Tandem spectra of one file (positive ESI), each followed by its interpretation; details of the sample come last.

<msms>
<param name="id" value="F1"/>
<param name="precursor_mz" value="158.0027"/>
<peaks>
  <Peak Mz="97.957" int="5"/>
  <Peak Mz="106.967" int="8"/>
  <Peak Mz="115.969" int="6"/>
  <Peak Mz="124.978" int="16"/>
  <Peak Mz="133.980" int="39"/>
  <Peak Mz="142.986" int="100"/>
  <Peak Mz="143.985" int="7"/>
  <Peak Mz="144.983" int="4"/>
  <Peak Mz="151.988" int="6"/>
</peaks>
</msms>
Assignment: Reads as inorganic or metal-containing ion. Confidence 0.80. Retention time: 1.1 min.

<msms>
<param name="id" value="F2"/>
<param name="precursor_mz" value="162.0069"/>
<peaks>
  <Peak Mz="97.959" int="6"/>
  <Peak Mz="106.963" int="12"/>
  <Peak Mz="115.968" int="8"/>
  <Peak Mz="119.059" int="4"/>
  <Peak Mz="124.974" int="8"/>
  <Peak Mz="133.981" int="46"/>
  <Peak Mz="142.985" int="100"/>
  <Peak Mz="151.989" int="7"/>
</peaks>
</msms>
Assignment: Reads as inorganic or metal-containing ion. Confidence 0.80. Retention time: 1.1 min.

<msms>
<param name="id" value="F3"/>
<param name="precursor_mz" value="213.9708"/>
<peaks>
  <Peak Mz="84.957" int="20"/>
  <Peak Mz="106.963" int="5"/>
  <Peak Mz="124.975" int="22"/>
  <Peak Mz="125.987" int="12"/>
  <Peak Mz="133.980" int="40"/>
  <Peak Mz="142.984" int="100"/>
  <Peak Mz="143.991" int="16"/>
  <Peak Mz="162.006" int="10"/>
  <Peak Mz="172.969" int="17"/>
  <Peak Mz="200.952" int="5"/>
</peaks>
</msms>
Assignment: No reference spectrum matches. Tentative formulas, best first: C4H5KN3O3S+ 0.41. Retention time: 0.4 min.

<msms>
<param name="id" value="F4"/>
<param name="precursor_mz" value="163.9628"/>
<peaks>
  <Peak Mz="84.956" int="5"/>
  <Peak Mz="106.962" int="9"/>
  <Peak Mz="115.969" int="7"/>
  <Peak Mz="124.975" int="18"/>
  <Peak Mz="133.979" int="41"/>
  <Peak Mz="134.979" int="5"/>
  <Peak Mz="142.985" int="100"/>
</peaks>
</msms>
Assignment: Reads as inorganic or metal-containing ion. Confidence 0.80. Retention time: 3.4 min.
